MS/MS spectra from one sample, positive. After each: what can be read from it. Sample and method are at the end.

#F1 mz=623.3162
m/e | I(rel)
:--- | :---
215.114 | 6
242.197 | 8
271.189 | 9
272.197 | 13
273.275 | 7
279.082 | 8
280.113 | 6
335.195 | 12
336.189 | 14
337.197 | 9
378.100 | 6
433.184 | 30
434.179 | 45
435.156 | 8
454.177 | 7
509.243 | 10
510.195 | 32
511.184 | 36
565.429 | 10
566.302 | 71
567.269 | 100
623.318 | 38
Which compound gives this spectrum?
Tentative composition C33H51O7P2+. The selected precursor is its M+2 isotope peak. Elutes at 12.5 min.

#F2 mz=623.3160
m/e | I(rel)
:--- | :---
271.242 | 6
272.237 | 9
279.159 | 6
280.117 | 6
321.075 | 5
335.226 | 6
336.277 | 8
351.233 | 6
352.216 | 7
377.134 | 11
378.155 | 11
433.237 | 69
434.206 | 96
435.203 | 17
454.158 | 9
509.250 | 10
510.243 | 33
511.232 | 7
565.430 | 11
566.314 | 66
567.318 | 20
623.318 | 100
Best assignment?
Tentative composition C33H51O7P2+. The selected precursor is its M+2 isotope peak. Elutes at 12.4 min.

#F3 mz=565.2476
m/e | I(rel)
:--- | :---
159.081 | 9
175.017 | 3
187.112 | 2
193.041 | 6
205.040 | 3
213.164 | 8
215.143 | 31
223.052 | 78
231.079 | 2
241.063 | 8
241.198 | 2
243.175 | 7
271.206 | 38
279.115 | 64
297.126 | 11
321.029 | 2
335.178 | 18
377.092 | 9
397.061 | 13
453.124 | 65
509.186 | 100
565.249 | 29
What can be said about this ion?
Tentative composition C29H43O7P2+. Elutes at 12.5 min.
Peaks: 159.081 C11H11O+ | 213.164 C16H21+ | 215.143 C15H19O+ | 223.052 C11H12O3P+ | 241.063 C11H14O4P+ | 243.175 C17H23O+ | 271.206 C19H27O+ | 279.115 C15H20O3P+ | 297.126 C15H22O4P+ | 335.178 C19H28O3P+ | 377.092 C15H23O7P2+ | 397.061 C17H19O7P2+ | 453.124 C21H27O7P2+ | 509.186 C25H35O7P2+ (C4H8 lost) | 565.249 precursor

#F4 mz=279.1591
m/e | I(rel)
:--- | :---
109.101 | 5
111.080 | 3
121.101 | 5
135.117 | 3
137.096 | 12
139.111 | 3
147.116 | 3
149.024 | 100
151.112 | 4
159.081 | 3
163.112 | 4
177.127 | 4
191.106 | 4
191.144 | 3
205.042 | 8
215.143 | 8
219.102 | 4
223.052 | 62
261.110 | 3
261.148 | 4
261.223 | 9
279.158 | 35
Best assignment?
Tentatively Dibutyl phthalate, CCCCOC(=O)c1ccccc1C(=O)OCCCC or a related isomer (C16H22O4, [M+H]+). Elutes at 12.6 min.
Possible structures for C16H22O4 [M+H]+ (probability): Dibutyl phthalate, CCCCOC(=O)c1ccccc1C(=O)OCCCC 57% | Diisobutyl phthalate, CC(C)COC(=O)c1ccccc1C(=O)OCC(C)C 9% | Octyl hydrogen phthalate, CCCCCCCCOC(=O)c1ccccc1C(=O)O 4% | something else 30%
Peaks: 109.101 C8H13+ | 121.101 C9H13+ | 137.096 C9H13O+ | 149.024 C8H5O3+ | 151.112 C10H15O+ | 215.143 C15H19O+ (CH2O2 + H2O lost) | 219.102 C13H15O3+ (C3H8O lost) | 279.158 precursor

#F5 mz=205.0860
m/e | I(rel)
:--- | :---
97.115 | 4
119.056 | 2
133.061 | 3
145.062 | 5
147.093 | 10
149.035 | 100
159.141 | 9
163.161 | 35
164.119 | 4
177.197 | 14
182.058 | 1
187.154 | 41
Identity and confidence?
Tentative composition C12H13O3+. This scan alone may not settle the call. Some main peaks are unassigned, so the spectrum may be mixed. Elutes at 12.6 min.

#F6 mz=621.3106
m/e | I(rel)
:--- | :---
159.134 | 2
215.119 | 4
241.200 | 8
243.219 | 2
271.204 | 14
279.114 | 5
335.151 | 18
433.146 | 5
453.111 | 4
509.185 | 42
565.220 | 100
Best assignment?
The ion is C33H51O7P2+. This scan alone may not settle the call. Some main peaks are unassigned, so the spectrum may be mixed. Elutes at 12.6 min.

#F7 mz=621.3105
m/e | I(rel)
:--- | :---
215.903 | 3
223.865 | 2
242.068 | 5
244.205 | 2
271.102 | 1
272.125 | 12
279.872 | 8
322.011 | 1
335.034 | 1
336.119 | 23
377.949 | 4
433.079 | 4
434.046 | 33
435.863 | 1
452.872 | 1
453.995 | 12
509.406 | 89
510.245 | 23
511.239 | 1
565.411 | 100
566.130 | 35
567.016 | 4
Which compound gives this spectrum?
The ion is C33H51O7P2+. This scan alone may not settle the call. Some main peaks are unassigned, so the spectrum may be mixed. Elutes at 12.3 min.

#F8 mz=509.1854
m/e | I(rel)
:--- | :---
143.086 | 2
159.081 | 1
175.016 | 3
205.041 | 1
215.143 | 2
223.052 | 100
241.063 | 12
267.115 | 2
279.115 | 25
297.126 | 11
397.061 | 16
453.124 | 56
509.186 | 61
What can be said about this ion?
Reads as metal adduct ion. Elutes at 12.6 min.

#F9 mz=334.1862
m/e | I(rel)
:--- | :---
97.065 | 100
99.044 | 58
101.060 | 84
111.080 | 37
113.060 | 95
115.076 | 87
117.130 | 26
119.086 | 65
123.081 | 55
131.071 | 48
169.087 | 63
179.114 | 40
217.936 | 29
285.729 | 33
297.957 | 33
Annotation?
Ion C15H28NO7+, likely [M+NH4]+ of C15H24O7; structure open. Elutes at 12.9 min.
Peaks: 97.065 C6H9O+ | 99.044 C5H7O2+ | 101.060 C5H9O2+ | 111.080 C7H11O+ | 113.060 C6H9O2+ | 115.076 C6H11O2+ | 119.086 C9H11+ | 123.081 C8H11O+ | 131.071 C6H11O3+ | 169.087 C9H13O3+

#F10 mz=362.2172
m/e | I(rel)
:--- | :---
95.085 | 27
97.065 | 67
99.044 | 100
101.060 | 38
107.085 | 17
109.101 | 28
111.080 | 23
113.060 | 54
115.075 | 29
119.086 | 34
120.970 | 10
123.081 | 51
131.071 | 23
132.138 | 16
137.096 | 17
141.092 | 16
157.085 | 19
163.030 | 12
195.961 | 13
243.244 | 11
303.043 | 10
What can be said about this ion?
Ion C17H32NO7+, likely [M+NH4]+ of C17H28O7; structure open. Elutes at 12.6 min.
Peaks: 95.085 C7H11+ | 97.065 C6H9O+ | 99.044 C5H7O2+ | 101.060 C5H9O2+ | 107.085 C8H11+ | 109.101 C8H13+ | 111.080 C7H11O+ | 113.060 C6H9O2+ | 115.075 C6H11O2+ | 119.086 C9H11+ | 123.081 C8H11O+ | 131.071 C6H11O3+ | 137.096 C9H13O+ | 141.092 C8H13O2+

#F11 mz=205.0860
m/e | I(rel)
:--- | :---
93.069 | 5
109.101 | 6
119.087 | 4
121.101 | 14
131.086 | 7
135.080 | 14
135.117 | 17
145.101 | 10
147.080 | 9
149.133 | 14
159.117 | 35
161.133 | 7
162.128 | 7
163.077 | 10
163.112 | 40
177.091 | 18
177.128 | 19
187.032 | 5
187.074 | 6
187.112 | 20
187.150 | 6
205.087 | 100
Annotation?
Tentative composition C12H13O3+. This scan alone may not settle the call. Elutes at 12.6 min.

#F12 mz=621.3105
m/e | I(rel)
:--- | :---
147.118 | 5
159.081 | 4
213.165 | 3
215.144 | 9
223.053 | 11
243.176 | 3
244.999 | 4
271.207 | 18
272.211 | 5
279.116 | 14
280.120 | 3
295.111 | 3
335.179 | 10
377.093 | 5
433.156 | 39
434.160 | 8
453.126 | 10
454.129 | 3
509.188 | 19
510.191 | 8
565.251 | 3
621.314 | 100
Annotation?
Ion C33H51O7P2+, likely [M+H]+ of C33H50O7P2; structure open. Elutes at 12.3 min.

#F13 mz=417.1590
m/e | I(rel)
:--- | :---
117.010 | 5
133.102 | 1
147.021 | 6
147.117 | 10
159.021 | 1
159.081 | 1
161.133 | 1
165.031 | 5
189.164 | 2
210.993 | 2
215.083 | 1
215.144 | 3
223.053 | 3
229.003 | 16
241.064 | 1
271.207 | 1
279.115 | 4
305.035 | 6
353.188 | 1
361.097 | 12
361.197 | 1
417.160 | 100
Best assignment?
Tentatively CC(C)(C)c1ccc(OP2OCC3(COP(O)OC3)CO2)c(C(C)(C)C)c1 (C19H30O6P2, [M+H]+). Elutes at 12.9 min.
Possible structures for C19H30O6P2 [M+H]+ (probability): CC(C)(C)c1ccc(OP2OCC3(COP(O)OC3)CO2)c(C(C)(C)C)c1 58% | something else 42%
Peaks: 133.102 C10H13+ | 147.021 C5H8O3P+ | 147.117 C11H15+ | 159.021 C6H8O3P+ | 159.081 C11H11O+ | 161.133 C12H17+ | 189.164 C14H21+ | 210.993 C5H9O5P2+ | 215.083 C10H16O3P+ | 215.144 C15H19O+ | 223.053 C11H12O3P+ | 229.003 C5H11O6P2+ | 279.115 C15H20O3P+ | 305.035 C11H15O6P2+ | 361.097 C15H23O6P2+ (C4H8 lost) | 417.160 precursor

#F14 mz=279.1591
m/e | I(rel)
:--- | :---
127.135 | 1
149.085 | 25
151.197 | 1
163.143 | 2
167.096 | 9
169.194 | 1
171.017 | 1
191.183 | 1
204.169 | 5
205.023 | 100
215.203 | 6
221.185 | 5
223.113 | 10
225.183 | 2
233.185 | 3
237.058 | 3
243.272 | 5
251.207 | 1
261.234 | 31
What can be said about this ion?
The ion is C16H23O4+. This scan alone may not settle the call. Some main peaks are unassigned, so the spectrum may be mixed. Elutes at 12.6 min.

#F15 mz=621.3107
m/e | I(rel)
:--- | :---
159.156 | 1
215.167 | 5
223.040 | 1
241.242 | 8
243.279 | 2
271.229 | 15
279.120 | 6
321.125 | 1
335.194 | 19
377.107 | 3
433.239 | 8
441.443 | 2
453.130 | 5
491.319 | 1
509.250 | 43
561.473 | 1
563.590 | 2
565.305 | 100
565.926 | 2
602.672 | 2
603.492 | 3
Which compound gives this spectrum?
The ion is C33H51O7P2+. This scan alone may not settle the call. Elutes at 12.9 min.

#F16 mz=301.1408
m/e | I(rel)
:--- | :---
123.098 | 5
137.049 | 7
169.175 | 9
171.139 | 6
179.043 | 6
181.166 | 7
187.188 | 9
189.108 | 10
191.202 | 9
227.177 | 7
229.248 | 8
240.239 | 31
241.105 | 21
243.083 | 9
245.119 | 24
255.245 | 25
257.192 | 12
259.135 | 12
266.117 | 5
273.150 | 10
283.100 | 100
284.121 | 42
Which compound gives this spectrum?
Tentative composition C16H22NaO4+. Some main peaks are unassigned, so the spectrum may be mixed. Elutes at 12.8 min.

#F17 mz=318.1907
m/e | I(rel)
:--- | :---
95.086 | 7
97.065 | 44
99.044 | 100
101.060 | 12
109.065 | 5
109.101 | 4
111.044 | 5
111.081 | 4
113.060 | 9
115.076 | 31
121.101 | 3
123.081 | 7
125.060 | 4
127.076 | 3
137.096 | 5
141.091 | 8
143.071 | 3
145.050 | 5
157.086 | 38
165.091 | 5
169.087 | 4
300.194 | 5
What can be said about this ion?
Ion C15H28NO6+, likely [M+NH4]+ of C15H24O6; structure open. Elutes at 12.7 min.
Possible structures for C15H24O6 [M+NH4]+ (probability): CC=COC1C(C2COC(C)(C)O2)OC2OC(C)(C)OC21 11% | something else 89%
Peaks: 95.086 C7H11+ | 97.065 C6H9O+ | 99.044 C5H7O2+ | 101.060 C5H9O2+ | 109.065 C7H9O+ | 111.044 C6H7O2+ | 113.060 C6H9O2+ | 115.076 C6H11O2+ | 123.081 C8H11O+ | 125.060 C7H9O2+ | 137.096 C9H13O+ | 141.091 C8H13O2+ | 145.050 C6H9O4+ | 157.086 C8H13O3+ | 165.091 C10H13O2+ | 169.087 C9H13O3+

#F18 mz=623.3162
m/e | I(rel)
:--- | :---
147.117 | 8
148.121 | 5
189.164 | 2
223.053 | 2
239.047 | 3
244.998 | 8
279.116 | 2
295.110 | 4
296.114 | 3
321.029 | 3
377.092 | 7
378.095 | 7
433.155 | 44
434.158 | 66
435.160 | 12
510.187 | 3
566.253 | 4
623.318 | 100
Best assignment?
Tentative composition C33H51O7P2+. The selected precursor is its M+2 isotope peak. Elutes at 12.5 min.

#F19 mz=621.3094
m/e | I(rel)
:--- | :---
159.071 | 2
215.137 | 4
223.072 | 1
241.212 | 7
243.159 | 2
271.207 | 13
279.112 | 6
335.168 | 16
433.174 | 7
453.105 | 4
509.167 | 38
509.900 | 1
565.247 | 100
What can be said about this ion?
Ion C33H51O7P2+, likely [M+H]+ of C33H50O7P2; structure open. This scan alone may not settle the call. Elutes at 12.5 min.
Possible structures for C33H50O7P2 [M+H]+ (probability): CC(C)(C)c1ccc(OP2OCC3(CO2)COP(=O)(Oc2ccc(C(C)(C)C)cc2C(C)(C)C)OC3)c(C(C)(C)C)c1 29% | CC(C)(C)c1ccc(OP2(=O)OCC3(CO2)COP(=O)(c2ccc(C(C)(C)C)cc2C(C)(C)C)OC3)c(C(C)(C)C)c1 (in silico) 3% | something else 68%
Peaks: 271.207 C19H27O+ | 279.112 C8H25O6P2+ | 565.247 C29H43O7P2+ (C4H8 lost)

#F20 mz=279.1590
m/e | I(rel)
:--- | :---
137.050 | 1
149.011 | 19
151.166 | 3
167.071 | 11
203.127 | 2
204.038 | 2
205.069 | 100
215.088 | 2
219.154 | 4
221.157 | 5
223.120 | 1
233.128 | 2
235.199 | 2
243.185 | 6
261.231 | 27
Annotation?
The ion is C16H23O4+. This scan alone may not settle the call. Some main peaks are unassigned, so the spectrum may be mixed. Elutes at 12.7 min.

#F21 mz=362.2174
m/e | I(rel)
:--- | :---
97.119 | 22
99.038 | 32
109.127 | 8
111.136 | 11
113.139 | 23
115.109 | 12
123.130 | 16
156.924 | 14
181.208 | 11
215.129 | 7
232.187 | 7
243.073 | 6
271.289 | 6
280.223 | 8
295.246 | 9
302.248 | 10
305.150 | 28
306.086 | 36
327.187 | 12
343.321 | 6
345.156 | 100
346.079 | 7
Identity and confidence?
The ion is C17H32NO7+. This scan alone may not settle the call. Some main peaks are unassigned, so the spectrum may be mixed. Elutes at 12.8 min.

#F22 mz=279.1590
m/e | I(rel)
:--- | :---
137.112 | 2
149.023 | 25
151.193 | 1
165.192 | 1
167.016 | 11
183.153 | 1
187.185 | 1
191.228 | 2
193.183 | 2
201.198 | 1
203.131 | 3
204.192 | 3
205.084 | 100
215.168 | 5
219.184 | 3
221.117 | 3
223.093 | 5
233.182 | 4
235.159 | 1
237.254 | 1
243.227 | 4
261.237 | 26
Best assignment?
The ion is C16H23O4+. Some main peaks are unassigned, so the spectrum may be mixed. Elutes at 12.9 min.

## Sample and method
Source: Homo sapiens
Instrument: LTQ Orbitrap Velos
Preparation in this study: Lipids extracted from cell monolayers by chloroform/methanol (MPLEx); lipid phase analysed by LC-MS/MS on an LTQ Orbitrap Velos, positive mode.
Treatment: mock infection (no virus)
Method: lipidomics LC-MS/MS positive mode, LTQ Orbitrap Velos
Extract: chloroform/methanol lipid phase (MPLEx)
Material: hepatocarcinoma cell line cells
Time: 48 h
Study: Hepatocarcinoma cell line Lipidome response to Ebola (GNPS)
